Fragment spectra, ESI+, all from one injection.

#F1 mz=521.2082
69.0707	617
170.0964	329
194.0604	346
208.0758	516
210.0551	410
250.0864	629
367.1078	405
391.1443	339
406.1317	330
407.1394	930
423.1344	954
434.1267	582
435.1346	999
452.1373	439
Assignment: Small ions: 170.0964 C12H12N+. Eluted at 40.1 min.

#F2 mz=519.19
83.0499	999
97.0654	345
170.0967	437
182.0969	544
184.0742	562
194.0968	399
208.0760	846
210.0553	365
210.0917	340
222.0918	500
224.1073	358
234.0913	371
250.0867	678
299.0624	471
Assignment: Small ions: 170.0967 C12H12N+, 97.0654 C6H9O+. Eluted at 40.1 min.

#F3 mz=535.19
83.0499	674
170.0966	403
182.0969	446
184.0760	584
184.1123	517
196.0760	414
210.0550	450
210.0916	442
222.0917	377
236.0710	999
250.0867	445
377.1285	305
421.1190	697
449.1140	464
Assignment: Small ions: 170.0966 C12H12N+. Eluted at 40.1 min.

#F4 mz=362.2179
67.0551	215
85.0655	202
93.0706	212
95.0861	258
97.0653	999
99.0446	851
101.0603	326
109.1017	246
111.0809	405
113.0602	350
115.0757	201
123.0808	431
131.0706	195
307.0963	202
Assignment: Small ions: 131.0706 C6H11O3+, 123.0808 C8H11O+, 115.0757 C6H11O2+, 113.0602 C6H9O2+, 111.0809 C7H11O+, 109.1017 C8H13+, 101.0603 C5H9O2+, 99.0446 C5H7O2+, 97.0653 C6H9O+, 95.0861 C7H11+. Eluted at 40.1 min.

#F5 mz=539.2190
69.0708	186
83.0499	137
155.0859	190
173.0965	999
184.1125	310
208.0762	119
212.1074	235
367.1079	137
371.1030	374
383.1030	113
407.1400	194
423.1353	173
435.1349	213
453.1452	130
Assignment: Small ions: 155.0859 C12H11+. Eluted at 40.1 min.

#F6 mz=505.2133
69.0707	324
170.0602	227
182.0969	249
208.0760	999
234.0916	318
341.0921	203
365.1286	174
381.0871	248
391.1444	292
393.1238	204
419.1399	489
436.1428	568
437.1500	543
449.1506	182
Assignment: Unassigned. Eluted at 40.1 min.

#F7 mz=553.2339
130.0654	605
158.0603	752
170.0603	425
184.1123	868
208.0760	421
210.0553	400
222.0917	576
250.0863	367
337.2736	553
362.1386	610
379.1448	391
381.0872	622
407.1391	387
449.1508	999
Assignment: Small ions: 130.0654 C9H8N+. Possible markers: 130.0654 (indole methylene). Eluted at 40.1 min.

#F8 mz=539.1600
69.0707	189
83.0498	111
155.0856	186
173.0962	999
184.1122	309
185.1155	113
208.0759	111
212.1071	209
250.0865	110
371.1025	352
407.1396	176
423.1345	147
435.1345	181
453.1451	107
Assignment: Small ions: 155.0856 C12H11+. Eluted at 40.1 min.

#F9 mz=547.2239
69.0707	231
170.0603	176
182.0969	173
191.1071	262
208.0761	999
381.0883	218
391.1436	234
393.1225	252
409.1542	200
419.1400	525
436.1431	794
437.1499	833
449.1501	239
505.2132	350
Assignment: Not annotated. Eluted at 40.1 min.

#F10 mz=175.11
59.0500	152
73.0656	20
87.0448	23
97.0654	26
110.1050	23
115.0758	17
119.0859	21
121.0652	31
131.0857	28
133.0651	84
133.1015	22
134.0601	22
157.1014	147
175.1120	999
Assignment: Small ions: 157.1014 C12H13+, 133.1015 C10H13+, 131.0857 C10H11+, 119.0859 C9H11+, 115.0758 C6H11O2+, 97.0654 C6H9O+. Eluted at 40.2 min.

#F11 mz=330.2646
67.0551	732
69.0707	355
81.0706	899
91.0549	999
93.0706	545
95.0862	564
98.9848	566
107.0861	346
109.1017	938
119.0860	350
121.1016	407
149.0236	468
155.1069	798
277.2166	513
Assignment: Small ions: 155.1069 C9H15O2+, 121.1016 C9H13+, 119.0860 C9H11+, 109.1017 C8H13+, 107.0861 C8H11+, 95.0862 C7H11+. Eluted at 40.2 min.

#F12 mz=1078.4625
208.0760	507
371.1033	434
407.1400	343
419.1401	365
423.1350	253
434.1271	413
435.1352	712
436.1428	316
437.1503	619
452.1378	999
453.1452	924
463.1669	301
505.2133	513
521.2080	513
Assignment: No confident match or formula. Eluted at 40.2 min.

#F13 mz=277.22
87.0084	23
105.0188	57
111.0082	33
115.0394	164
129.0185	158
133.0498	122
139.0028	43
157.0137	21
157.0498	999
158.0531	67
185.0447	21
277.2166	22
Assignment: Not annotated. Eluted at 40.2 min.

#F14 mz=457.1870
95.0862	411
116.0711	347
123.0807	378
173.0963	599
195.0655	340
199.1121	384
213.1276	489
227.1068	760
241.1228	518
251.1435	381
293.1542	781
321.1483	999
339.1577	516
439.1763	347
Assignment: Small ions: 123.0807 C8H11O+, 116.0711 C5H10NO2+, 95.0862 C7H11+. Eluted at 40.2 min.

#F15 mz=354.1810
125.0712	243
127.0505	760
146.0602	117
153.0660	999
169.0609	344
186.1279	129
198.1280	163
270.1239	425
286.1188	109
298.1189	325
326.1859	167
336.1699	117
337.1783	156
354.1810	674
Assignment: Small ions: 169.0609 C7H9N2O3+, 153.0660 C7H9N2O2+, 127.0505 C5H7N2O2+, 125.0712 C6H9N2O+. Eluted at 40.3 min.

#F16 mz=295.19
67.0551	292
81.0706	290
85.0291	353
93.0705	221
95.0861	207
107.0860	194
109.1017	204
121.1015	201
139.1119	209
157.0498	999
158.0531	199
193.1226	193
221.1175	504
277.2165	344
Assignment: Small ions: 157.0498 C7H9O4+, 139.1119 C9H15O+, 121.1015 C9H13+, 109.1017 C8H13+, 107.0860 C8H11+, 95.0861 C7H11+, 93.0705 C7H9+. Eluted at 40.3 min.

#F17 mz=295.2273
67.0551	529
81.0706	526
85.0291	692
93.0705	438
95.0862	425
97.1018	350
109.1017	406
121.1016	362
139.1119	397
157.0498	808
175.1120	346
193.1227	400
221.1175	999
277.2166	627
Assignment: Small ions: 139.1119 C9H15O+, 121.1016 C9H13+, 109.1017 C8H13+, 97.1018 C7H13+, 95.0862 C7H11+, 93.0705 C7H9+. Eluted at 40.3 min.

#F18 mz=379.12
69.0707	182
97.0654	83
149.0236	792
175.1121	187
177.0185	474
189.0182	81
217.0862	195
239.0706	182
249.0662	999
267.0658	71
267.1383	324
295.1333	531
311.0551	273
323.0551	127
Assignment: Small ions: 97.0654 C6H9O+. Eluted at 40.3 min.

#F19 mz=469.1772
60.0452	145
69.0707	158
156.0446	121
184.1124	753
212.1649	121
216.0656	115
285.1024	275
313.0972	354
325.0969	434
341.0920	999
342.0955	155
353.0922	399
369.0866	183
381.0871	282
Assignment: Likely calcium adduct ion: CaC18H36NO8Cl+. Eluted at 40.3 min.

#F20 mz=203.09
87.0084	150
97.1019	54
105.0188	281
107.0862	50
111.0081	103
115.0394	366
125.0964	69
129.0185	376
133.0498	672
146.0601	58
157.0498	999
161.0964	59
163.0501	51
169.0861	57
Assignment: Small ions: 157.0498 C7H9O4+, 133.0498 C5H9O4+, 129.0185 C5H5O4+, 125.0964 C8H13O+, 115.0394 C5H7O3+, 105.0188 C3H5O4+. Eluted at 40.3 min.

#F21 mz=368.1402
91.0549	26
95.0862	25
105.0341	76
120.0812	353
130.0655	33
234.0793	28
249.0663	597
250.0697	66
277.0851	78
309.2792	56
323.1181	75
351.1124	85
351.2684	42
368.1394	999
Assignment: Small ions: 130.0655 C9H8N+, 120.0812 C8H10N+. Possible markers: 120.0812 (phenylalanine immonium). Eluted at 40.3 min.

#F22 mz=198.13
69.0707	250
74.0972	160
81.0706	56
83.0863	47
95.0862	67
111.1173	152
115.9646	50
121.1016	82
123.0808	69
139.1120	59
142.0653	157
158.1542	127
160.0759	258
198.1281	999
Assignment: Small ions: 121.1016 C9H13+, 111.1173 C8H15+, 95.0862 C7H11+. Eluted at 40.4 min.

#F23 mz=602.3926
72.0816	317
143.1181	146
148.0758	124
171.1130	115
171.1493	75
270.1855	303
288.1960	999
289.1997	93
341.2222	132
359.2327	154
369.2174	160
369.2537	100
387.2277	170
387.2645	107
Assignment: Small ions: 171.1493 C9H19N2O+, 171.1130 C8H15N2O2+, 143.1181 C7H15N2O+. Eluted at 40.4 min.

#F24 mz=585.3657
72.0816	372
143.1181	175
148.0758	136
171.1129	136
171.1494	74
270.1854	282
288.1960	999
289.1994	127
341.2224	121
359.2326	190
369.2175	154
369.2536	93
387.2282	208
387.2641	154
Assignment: Small ions: 171.1494 C9H19N2O+, 171.1129 C8H15N2O2+, 143.1181 C7H15N2O+. Eluted at 40.4 min.

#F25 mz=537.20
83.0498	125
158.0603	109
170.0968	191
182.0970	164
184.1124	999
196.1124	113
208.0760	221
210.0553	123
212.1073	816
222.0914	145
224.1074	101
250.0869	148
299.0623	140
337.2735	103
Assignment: Small ions: 170.0968 C12H12N+. Eluted at 40.4 min.

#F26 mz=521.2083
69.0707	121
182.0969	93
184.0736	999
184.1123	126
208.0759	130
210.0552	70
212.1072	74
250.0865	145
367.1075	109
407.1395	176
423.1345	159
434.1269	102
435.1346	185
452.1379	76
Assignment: No confident match or formula. Eluted at 40.4 min.

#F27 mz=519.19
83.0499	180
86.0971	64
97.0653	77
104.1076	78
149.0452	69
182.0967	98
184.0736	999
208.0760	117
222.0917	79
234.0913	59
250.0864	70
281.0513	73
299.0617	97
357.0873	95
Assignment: Small ions: 149.0452 C5H9O5+, 104.1076 C5H14NO+, 97.0653 C6H9O+. Eluted at 40.4 min.

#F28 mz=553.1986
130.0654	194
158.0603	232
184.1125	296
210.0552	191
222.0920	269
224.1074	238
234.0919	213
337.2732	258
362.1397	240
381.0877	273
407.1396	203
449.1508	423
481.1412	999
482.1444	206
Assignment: Small ions: 130.0654 C9H8N+. Possible markers: 130.0654 (indole methylene). Eluted at 40.4 min.

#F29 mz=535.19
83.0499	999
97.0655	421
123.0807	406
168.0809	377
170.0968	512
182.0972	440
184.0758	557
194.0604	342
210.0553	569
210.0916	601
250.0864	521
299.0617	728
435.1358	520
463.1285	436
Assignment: Small ions: 170.0968 C12H12N+, 123.0807 C8H11O+. Eluted at 40.4 min.

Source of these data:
Sample origin: Aspergillus terreus
Acquired on: Q Exactive
Dataset: FAC-MS A terreus
Tags: FAC-MS
